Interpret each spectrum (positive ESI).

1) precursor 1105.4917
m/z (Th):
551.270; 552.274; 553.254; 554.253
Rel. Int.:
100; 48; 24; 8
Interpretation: Tentative composition C64H65N8O10+. Another ion of the same compound would help confirm this. Some main peaks are unassigned, so the spectrum may be mixed. RT 458 s.

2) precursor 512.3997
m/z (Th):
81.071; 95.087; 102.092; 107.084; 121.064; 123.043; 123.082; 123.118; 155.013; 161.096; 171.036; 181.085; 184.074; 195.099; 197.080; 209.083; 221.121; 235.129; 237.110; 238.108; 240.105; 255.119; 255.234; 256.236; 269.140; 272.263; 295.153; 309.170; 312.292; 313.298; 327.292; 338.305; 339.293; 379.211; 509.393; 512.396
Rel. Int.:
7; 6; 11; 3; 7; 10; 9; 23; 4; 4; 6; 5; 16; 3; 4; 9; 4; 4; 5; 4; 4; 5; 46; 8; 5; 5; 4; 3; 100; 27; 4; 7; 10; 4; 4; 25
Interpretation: Candidate ion formulas, none certain: C29H54NO6+ (89% of fragment height). Assuming C29H54NO6+: fragments: 339.293 C21H39O3+, 338.305 C21H40NO2+, 327.292 C20H39O3+, 312.292 C19H38NO2+, 272.263 C16H34NO2+, 269.140 C14H21O5+, 255.234 C16H31O2+, 238.108 C12H16NO4+, 123.118 C9H15+, 123.082 C8H11O+, 121.064 C8H9O+, 95.087 C7H11+, 81.071 C6H9+. RT 408 s.

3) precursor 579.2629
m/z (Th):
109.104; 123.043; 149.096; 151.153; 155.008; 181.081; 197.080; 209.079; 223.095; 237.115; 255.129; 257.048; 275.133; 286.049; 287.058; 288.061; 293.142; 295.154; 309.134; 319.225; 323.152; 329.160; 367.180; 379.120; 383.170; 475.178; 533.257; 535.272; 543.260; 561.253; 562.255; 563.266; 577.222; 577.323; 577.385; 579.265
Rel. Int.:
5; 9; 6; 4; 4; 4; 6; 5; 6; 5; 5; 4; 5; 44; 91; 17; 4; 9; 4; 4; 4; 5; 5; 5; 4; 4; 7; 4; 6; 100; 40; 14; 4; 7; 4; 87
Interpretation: Candidate ion formulas, none certain: C34H35N4O5+ (97% of fragment height); C28H44NaO9S+ (97% of fragment height). Precursor loses H2O to 561.253. By mass alone: 109.104 C8H13+. RT 419 s.

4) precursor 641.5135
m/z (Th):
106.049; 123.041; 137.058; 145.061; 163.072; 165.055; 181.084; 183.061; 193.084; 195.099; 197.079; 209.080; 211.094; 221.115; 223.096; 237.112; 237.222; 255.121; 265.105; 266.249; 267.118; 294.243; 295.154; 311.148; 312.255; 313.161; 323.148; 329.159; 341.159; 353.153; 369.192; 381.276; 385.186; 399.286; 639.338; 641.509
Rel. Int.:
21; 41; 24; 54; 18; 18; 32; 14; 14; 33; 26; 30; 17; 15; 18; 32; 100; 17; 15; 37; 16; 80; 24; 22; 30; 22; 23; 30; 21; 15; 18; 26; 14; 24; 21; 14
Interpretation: Likely formula C36H68N2O7 ([M+H]+, ion C36H69N2O7+). Class: Carboxylic acids and derivatives. Estimated probability 0.96. RT 600 s.
Structure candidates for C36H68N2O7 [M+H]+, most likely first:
- NAGlySer 15:0/16:0, CCCCCCCCCCCCCCC(=O)OC(CCCCCCCC)CCCCCCC(=O)NCC(=O)NC(CO)C(=O)O 23%
- CC(C)CCCCCCCCCCCC(=O)OC(CCCCCCCCCCC(C)C)CC(=O)NCC(=O)NC(CO)C(=O)O 18%
- Topostin D (D640), CCCCCCCCCCCCCC(CC(=O)NCC(=O)NC(CO)C(=O)O)OC(=O)CCCCCCCCCCCC(C)C 11%
- not listed 48%
Fragment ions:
- 641.509 C36H69N2O7+ precursor
- 399.286 C21H39N2O5+
- 381.276 C21H37N2O4+
- 312.255 C18H34NO3+
- 294.243 C18H32NO2+
- 266.249 C17H32NO+
- 237.222 C16H29O+
- 221.115 C8H17N2O5+
- 211.094 C6H15N2O6+
- 193.084 C6H13N2O5+
- 183.061 C4H11N2O6+
- 165.055 C9H9O3+
- 163.072 C5H11N2O4+
- 145.061 C5H9N2O3+
- 106.049 C3H8NO3+

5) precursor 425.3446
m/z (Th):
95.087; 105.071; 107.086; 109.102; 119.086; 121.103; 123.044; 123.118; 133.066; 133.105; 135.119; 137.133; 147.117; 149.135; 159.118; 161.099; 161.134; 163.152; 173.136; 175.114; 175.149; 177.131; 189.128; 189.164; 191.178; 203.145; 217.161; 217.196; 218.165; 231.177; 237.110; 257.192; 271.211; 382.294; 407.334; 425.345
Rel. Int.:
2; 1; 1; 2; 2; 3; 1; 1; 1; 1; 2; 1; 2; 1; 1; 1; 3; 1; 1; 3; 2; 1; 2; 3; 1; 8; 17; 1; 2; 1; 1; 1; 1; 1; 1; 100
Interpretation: Likely formula C29H44O2 ([M+H]+, ion C29H45O2+). Estimated probability 0.88. RT 474 s.
Structure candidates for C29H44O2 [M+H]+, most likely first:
- CC1(C)CCC2=C(C1)C1=CCC3C4(C)CCC(O)C(C)(C)C4CCC3(C)C1(C)CC2=O 16%
- CC(C)C1CCC2=C1C1=CCC3C4(C)CCC(O)C(C)(C)C4CCC3(C)C1(C)CC2=O 6%
- CC1CC(=O)C2=C(C3=CCC4C5(C)CCC(O)C(C)(C)C5CCC4(C)C3(C)CC2)C1C 5%
- not listed 73%
Fragment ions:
- 425.345 C29H45O2+ precursor
- 407.334 C29H43O+ (H2O lost)
- 257.192 C18H25O+ (C11H20O lost)
- 231.177 C16H23O+ (C13H22O lost)
- 217.196 C16H25+
- 217.161 C15H21O+
- 203.145 C14H19O+
- 191.178 C14H23+
- 189.164 C14H21+
- 189.128 C13H17O+
- 175.149 C13H19+
- 175.114 C12H15O+
- 173.136 C13H17+
- 161.134 C12H17+
- 161.099 C11H13O+
- 149.135 C11H17+
- 147.117 C11H15+
- 135.119 C10H15+
- 133.066 C9H9O+
- 123.118 C9H15+
- 121.103 C9H13+
- 119.086 C9H11+
- 109.102 C8H13+
- 107.086 C8H11+
- 105.071 C8H9+
- 95.087 C7H11+

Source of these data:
Species: Ceratotherium simum simum
Acquired on: maXis
Preparation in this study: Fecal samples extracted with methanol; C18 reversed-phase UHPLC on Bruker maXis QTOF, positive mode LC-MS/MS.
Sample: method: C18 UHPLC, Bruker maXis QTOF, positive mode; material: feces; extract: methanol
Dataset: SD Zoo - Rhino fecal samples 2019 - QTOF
